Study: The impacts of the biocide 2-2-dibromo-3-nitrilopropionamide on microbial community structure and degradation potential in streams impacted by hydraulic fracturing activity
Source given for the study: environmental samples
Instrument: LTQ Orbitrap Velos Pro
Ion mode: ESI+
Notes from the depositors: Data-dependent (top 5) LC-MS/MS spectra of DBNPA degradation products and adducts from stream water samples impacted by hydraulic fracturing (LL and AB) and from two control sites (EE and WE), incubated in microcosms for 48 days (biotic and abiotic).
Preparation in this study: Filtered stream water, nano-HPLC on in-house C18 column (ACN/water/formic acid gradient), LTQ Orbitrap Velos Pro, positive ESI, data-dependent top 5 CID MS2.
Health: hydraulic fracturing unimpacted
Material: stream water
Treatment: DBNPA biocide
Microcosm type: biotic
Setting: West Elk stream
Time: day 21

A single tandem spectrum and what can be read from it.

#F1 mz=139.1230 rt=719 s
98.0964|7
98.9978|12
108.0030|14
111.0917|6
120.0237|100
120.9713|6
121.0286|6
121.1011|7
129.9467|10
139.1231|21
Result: Ion formula C8H15N2+; adduct and structure open. A better scan would help confirm this. Much of the strong signal is not assigned to this ion.
